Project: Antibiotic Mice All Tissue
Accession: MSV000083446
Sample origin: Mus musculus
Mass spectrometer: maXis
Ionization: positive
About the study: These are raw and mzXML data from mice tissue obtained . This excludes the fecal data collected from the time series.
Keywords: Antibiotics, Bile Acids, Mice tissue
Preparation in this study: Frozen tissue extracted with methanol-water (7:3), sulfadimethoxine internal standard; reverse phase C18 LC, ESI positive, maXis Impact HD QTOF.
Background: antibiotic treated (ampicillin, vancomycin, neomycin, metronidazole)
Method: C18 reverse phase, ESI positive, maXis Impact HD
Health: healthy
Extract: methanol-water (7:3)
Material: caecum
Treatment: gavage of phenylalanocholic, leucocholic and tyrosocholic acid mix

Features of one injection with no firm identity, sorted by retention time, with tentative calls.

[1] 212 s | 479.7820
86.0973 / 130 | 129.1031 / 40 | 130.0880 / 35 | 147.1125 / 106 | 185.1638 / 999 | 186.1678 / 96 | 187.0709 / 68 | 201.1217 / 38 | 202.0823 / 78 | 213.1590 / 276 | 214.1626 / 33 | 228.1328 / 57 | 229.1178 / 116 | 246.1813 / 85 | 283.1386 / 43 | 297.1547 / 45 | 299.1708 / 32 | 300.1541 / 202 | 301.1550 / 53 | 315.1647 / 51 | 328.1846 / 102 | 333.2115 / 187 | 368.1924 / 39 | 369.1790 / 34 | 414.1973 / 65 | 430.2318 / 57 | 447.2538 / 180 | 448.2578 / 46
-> By mass alone: 147.1125 C6H15N2O2+, 86.0973 C5H12N+.

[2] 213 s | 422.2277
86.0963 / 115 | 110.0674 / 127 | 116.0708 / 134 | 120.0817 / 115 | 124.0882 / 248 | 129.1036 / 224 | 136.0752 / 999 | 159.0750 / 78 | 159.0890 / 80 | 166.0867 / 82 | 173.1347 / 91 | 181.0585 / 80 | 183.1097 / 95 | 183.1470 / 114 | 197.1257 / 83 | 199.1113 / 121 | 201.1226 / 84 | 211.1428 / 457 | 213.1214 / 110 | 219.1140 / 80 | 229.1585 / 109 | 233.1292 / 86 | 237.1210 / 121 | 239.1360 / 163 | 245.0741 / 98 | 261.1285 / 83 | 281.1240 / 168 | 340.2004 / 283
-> C21H32N3O6+; most likely C21H31N3O6 as [M+H]+. No structure assigned. This scan alone may not settle the call.
Fragment ions: 340.2004: C20H26N3O2+ (CH6O4 lost); 281.1240: C14H19NO5+•; 261.1285: C19H17O+; 233.1292: C13H17N2O2+; 229.1585: C16H21O+; 211.1428: C11H19N2O2+; 201.1226: C9H17N2O3+; 199.1113: C14H15O+; 166.0867: C9H12NO2+; 136.0752: C8H10NO+; 116.0708: C5H10NO2+; 86.0963: C5H12N+

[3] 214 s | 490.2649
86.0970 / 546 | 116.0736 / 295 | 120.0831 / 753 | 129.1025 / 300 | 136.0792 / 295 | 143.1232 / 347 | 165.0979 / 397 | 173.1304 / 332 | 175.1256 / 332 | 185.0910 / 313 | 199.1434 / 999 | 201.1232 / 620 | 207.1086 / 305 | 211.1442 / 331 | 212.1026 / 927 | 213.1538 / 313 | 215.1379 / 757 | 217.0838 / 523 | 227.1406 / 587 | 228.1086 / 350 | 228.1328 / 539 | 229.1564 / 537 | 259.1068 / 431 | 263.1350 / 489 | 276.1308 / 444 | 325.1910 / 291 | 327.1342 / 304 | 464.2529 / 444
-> Tentative composition C24H36N5O6+. This spectrum alone may not be enough to confirm it.
Fragment ions: 327.1342: C18H19N2O4+; 325.1910: C20H25N2O2+; 276.1308: C9H18N5O5+; 263.1350: C9H19N4O5+; 259.1068: C14H15N2O3+; 229.1564: C14H19N3+•; 228.1328: C10H18N3O3+; 228.1086: C8H14N5O3+; 227.1406: C14H17N3+•; 217.0838: C11H11N3O2+•; 215.1379: C10H19N2O3+; 212.1026: C9H14N3O3+; 211.1442: C11H19N2O2+; 207.1086: C6H15N4O4+; 201.1232: C9H17N2O3+; 199.1434: C10H19N2O2+; 185.0910: C8H13N2O3+; 165.0979: C4H13N4O3+; 129.1025: C6H13N2O+; 86.0970: C5H12N+

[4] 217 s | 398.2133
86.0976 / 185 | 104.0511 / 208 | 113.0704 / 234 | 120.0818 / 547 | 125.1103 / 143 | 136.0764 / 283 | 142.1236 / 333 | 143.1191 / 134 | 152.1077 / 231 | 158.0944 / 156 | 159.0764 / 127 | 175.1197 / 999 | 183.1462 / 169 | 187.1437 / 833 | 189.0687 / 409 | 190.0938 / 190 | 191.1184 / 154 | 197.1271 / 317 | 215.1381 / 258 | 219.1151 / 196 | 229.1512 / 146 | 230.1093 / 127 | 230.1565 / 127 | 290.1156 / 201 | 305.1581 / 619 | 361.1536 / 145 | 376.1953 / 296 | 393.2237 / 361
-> By mass alone: 152.1077 C9H14NO+, 136.0764 C8H10NO+, 113.0704 C5H9N2O+. Often a marker: 136.0764 (tyrosine immonium); isomers are possible.

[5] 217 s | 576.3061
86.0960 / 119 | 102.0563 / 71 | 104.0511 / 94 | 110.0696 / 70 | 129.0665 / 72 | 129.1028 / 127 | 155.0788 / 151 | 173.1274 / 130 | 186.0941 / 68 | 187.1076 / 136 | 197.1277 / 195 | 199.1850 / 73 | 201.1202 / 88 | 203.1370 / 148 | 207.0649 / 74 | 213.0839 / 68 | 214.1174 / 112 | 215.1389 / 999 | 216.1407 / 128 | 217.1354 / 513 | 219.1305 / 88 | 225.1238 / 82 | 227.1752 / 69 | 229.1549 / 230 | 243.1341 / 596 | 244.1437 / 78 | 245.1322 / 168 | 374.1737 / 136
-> C25H46N5O8S+; most likely C25H45N5O8S as [M+H]+. No structure assigned. This scan alone may not settle the call.
Fragment ions: 374.1737: C16H28N3O5S+; 244.1437: C14H18N3O+; 243.1341: C11H19N2O4+; 229.1549: C11H21N2O3+; 227.1752: C12H23N2O2+; 225.1238: C11H17N2O3+; 215.1389: C10H19N2O3+; 214.1174: C9H16N3O3+; 207.0649: C11H11O4+; 197.1277: C10H17N2O2+; 187.1076: C8H15N2O3+; 186.0941: C9H16NOS+; 173.1274: C8H17N2O2+; 129.1028: C6H13N2O+; 129.0665: C5H9N2O2+; 86.0960: C5H12N+

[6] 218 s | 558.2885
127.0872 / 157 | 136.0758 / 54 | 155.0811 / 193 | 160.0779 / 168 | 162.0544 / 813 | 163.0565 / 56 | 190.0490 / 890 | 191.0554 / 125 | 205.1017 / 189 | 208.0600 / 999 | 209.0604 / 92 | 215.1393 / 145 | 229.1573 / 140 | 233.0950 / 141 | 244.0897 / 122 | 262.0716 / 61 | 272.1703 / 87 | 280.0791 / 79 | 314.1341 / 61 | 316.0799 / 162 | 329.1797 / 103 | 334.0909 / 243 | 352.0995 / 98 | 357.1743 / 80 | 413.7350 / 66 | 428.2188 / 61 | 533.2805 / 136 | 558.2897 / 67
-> By mass alone: 136.0758 C8H10NO+, 127.0872 C6H11N2O+.

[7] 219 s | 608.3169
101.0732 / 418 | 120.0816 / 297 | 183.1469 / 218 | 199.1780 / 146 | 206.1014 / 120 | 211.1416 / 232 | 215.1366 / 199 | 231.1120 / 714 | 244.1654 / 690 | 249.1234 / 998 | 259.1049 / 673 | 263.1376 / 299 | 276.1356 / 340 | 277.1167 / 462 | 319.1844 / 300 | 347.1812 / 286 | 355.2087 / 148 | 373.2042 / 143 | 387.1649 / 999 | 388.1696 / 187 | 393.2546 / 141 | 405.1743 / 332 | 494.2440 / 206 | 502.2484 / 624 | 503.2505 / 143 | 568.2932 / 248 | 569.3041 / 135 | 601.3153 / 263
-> By mass alone: 120.0816 C8H10N+. Often a marker: 120.0816 (phenylalanine immonium); isomers are possible.

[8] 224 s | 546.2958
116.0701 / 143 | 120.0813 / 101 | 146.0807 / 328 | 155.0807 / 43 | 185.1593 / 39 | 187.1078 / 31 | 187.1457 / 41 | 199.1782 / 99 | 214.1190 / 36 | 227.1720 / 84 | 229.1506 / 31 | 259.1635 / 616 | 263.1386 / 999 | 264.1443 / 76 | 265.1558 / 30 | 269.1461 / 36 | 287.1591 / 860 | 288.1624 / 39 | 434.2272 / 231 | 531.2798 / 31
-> By mass alone: 146.0807 C6H12NO3+, 120.0813 C8H10N+, 116.0701 C5H10NO2+.
